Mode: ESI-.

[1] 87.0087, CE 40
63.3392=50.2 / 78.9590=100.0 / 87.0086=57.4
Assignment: Ion formula C3H3O3-; adduct and structure open. Another ion of the same compound would help confirm this. The spectrum may be mixed. RT = 25.5 min

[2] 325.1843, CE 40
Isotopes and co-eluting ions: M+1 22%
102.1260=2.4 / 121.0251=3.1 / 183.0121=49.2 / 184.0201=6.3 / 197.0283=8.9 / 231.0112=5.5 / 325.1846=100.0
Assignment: [M-H]- of C18H30O3S; a weak lead is 4-dodecan-6-ylbenzenesulfonic acid, CCCCCCC(CCCCC)c1ccc(S(=O)(=O)O)cc1 or something close to it. Estimated probability 0.52. RT = 25.5 min.
Chance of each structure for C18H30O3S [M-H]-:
- 4-dodecan-3-ylbenzenesulfonic acid, CCCCCCCCCC(CC)c1ccc(S(=O)(=O)O)cc1: 0.30
- 4-dodecan-2-ylbenzenesulfonic acid, CCCCCCCCCCC(C)c1ccc(S(=O)(=O)O)cc1: 0.09
- 4-dodecan-6-ylbenzenesulfonic acid, CCCCCCC(CCCCC)c1ccc(S(=O)(=O)O)cc1: 0.03
- 4-(4,6,8-trimethylnonan-3-yl)benzenesulfonic acid, CCC(c1ccc(S(=O)(=O)O)cc1)C(C)CC(C)CC(C)C: 0.03
- none of these: 0.55
Annotated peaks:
- 183.0121: C8H7O3S-
- 184.0201: C8H8O3S-•
- 197.0283: C9H9O3S-
- 325.1846: C18H29O3S- (precursor)

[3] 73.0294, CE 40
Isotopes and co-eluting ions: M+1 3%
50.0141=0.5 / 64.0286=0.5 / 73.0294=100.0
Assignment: Ion formula C3H5O2-; adduct and structure open. This scan alone may not settle the call. RT = 25.4 min

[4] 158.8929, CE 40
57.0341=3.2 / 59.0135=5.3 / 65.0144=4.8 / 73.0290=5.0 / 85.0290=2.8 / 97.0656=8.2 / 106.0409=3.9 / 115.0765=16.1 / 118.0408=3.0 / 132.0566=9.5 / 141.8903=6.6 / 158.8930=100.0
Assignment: Unassigned. The spectrum may be mixed. RT = 25.3 min

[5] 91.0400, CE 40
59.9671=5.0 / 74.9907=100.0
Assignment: Ion formula probably C3H7O3-. This scan alone may not settle the call. Much of the strong signal is not assigned to this ion. The spectrum may be mixed. RT = 25.4 min

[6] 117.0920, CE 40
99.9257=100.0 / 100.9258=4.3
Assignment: Ion formula probably C6H13O2-. The spectrum may be mixed. RT = 25.5 min

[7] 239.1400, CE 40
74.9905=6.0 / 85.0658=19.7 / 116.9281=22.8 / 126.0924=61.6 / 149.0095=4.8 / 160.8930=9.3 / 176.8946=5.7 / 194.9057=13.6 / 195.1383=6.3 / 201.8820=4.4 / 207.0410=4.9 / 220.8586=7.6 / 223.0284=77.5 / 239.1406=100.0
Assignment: Ion formula probably C12H19N2O3-. The spectrum may be mixed. RT = 25.4 min

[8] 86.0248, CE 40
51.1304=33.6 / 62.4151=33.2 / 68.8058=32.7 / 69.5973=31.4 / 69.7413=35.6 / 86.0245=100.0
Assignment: Ion formula C3H4NO2-; adduct and structure open. Another ion of the same compound would help confirm this. The spectrum may be mixed. RT = 25.5 min

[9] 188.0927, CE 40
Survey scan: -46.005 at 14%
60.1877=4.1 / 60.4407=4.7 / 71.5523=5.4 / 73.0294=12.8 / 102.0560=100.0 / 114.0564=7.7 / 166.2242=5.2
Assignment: Ion formula C8H14NO4-; adduct and structure open. Likely class: Carboxylic acids and derivatives. Estimated probability 1.00. RT = 25.5 min.
Annotated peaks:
- 73.0294: C3H5O2-
- 102.0560: C4H8NO2-
- 114.0564: C5H8NO2-

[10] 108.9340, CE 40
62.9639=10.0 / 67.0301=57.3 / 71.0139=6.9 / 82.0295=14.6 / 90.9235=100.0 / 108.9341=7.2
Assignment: Neutral losses: H2O to 90.9235. RT = 25.3 min

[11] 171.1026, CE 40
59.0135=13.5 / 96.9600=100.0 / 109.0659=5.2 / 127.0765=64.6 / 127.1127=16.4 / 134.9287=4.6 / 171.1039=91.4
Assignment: Ion formula probably C9H15O3-. The spectrum may be mixed. RT = 25.4 min

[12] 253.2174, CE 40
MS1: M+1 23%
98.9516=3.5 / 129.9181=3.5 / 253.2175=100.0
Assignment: Ion formula C16H29O2-; adduct and structure open. This scan alone may not settle the call. RT = 25.6 min

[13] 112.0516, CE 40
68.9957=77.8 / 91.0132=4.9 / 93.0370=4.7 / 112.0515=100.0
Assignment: Ion formula C4H6N3O-; adduct and structure open. RT = 25.6 min

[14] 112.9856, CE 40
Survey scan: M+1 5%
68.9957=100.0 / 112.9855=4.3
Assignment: Likely Trifluoroacetic acid, O=C(O)C(F)(F)F (C2HF3O2, [M-H]-). Likely class: Carboxylic acids and derivatives. Estimated probability 0.82. RT = 25.5 min.
Chance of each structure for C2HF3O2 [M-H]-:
- Trifluoroacetic acid, O=C(O)C(F)(F)F: 0.82
- none of these: 0.18
Annotated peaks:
- 68.9957: CF3-
- 112.9855: C2F3O2- (precursor)

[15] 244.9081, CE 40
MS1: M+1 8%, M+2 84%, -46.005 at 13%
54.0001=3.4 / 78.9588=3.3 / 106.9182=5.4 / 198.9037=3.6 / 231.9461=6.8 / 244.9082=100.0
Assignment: Reads as inorganic or metal-containing ion. Estimated probability 0.65. RT = 25.5 min

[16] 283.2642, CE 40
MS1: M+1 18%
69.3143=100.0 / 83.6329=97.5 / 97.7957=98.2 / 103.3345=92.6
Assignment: Ion formula C18H35O2-; adduct and structure open. This scan alone may not settle the call. Much of the strong signal is not assigned to this ion. RT = 25.5 min

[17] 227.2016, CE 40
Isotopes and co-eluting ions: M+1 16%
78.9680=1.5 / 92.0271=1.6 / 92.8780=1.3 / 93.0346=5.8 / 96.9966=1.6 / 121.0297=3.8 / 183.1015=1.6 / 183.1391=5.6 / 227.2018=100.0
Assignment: Likely formula C14H28O2 ([M-H]-, ion C14H27O2-). RT = 25.6 min

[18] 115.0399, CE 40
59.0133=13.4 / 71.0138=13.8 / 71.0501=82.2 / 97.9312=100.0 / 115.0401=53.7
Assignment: Likely formula C5H8O3 ([M-H]-, ion C5H7O3-). Estimated probability 0.92. The spectrum may be mixed. RT = 25.3 min.
Chance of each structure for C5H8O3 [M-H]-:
- Levulinic acid, CC(=O)CCC(=O)O: 0.15
- 2-Oxopentanoic acid, CCCC(=O)C(=O)O: 0.03
- none of these: 0.82
Annotated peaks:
- 59.0133: C2H3O2-
- 71.0138: C3H3O2-
- 71.0501: C4H7O-
- 115.0401: C5H7O3- (precursor)

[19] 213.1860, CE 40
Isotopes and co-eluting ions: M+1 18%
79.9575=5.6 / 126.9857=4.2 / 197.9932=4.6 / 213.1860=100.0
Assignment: Ion formula C13H25O2-; adduct and structure open. RT = 25.3 min

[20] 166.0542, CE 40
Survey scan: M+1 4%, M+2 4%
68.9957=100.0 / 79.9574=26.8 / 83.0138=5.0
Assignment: Ion formula probably C5H12NO3S-. This scan alone may not settle the call. Much of the strong signal is not assigned to this ion. RT = 25.6 min

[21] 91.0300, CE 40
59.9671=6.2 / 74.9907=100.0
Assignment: Ion formula probably C5H3N2-. May be an in-source fragment. Much of the strong signal is not assigned to this ion. The spectrum may be mixed. RT = 25.4 min

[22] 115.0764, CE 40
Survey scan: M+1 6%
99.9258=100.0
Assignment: Ion formula probably C6H11O2-. Much of the strong signal is not assigned to this ion. RT = 25.5 min

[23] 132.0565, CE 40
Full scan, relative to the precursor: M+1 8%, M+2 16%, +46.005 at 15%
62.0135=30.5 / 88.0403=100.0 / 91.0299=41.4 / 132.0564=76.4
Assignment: Ion formula probably C7H6N3-. RT = 25.4 min

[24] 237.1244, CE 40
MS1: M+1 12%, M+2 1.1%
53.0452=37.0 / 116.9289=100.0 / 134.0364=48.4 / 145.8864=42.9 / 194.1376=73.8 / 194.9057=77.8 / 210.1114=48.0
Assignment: Ion formula probably C12H17N2O3-. Much of the strong signal is not assigned to this ion. RT = 25.5 min

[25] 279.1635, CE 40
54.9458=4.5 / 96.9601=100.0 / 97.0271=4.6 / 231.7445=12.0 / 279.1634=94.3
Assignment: Likely formula C13H28O4S ([M-H]-, ion C13H27O4S-). Likely class: Organic sulfuric acids and derivatives. Estimated probability 0.82. RT = 25.5 min.
Chance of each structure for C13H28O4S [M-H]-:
- tridecyl hydrogen sulfate, CCCCCCCCCCCCCOS(=O)(=O)O: 0.30
- 10-methyldodecyl hydrogen sulfate, CCC(C)CCCCCCCCCOS(=O)(=O)O: 0.04
- 2,9-dimethylundecyl hydrogen sulfate, CCC(C)CCCCCCC(C)COS(=O)(=O)O: 0.03
- none of these: 0.63
Annotated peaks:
- 96.9601: HO4S-
- 279.1634: C13H27O4S- (precursor)

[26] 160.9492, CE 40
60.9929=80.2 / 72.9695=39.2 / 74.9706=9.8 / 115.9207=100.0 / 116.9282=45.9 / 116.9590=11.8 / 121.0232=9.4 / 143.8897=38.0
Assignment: Reads as inorganic or metal-containing ion. Estimated probability 0.80. The spectrum may be mixed. RT = 25.3 min

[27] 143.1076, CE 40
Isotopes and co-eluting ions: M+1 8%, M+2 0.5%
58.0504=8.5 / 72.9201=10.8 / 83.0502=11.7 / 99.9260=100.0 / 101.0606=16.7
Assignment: Likely formula C8H16O2 ([M-H]-, ion C8H15O2-). Much of the strong signal is not assigned to this ion. RT = 25.5 min

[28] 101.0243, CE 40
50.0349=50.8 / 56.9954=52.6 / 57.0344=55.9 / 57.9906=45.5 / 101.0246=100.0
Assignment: Ion formula C4H5O3-; adduct and structure open. The spectrum may be mixed. RT = 25.4 min

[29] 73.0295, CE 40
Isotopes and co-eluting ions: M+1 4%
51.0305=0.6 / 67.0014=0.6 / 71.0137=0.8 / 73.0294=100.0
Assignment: Likely formula C3H6O2 ([M-H]-, ion C3H5O2-). RT = 25.6 min

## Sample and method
Instrument: Thermo Q Exactive HF-X Orbitrap
Study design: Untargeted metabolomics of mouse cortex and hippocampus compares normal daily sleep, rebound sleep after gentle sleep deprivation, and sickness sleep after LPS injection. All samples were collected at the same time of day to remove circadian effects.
Run type: pooled QC
Method: data-dependent MS/MS, negative mode
This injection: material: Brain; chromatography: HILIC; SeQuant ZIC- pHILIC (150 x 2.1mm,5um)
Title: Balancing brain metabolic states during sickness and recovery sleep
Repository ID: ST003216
